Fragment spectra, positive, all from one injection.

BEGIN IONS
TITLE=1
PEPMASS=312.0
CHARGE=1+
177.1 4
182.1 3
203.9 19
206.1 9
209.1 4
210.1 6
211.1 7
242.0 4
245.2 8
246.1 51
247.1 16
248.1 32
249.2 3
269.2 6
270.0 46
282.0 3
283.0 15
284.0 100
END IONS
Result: Reads as inorganic or metal-containing ion. This scan alone may not settle the call. Estimated probability 0.78. Retention time: 6.1 min. Energy setting: 35.

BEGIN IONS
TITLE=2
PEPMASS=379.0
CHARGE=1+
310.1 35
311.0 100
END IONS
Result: Reads as inorganic or metal-containing ion. This scan alone may not settle the call. Estimated probability 0.78. Retention time: 7.2 min. Energy setting: 35.

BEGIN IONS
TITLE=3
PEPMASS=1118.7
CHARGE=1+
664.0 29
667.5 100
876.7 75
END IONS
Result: Ion formula probably C60H96N9O11+. This ion alone may not settle the call. Retention time: 7.2 min. Energy setting: 35.

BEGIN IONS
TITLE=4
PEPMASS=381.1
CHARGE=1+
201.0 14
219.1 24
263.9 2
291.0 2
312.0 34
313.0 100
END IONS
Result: Reads as inorganic or metal-containing ion. This scan alone may not settle the call. Estimated probability 0.78. Retention time: 6.6 min. Energy setting: 35.

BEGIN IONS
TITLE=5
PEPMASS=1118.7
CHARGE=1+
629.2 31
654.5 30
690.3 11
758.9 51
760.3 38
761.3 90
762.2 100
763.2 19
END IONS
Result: Ion formula probably C60H96N9O11+. This ion alone may not settle the call. Retention time: 6.8 min. Energy setting: 35.

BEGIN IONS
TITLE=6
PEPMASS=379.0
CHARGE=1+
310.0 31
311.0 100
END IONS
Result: Reads as inorganic or metal-containing ion. This scan alone may not settle the call. Estimated probability 0.78. Retention time: 7.1 min. Energy setting: 35.

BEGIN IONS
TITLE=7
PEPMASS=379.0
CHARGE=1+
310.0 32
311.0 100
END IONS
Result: Reads as inorganic or metal-containing ion. This scan alone may not settle the call. Estimated probability 0.78. Retention time: 7.2 min. Energy setting: 35.

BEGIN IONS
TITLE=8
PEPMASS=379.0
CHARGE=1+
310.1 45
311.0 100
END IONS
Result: Reads as inorganic or metal-containing ion. This scan alone may not settle the call. Estimated probability 0.78. Retention time: 7.2 min. Energy setting: 35.

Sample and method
Study organism: Brassica oleracea var. capitata
Mass spectrometer: LTQ-FT (Thermo Fisher Scientific)
Sample: cultivar: Teruyoshi; tissue: leaf; organism: Brassica oleracea var. capitata
Title: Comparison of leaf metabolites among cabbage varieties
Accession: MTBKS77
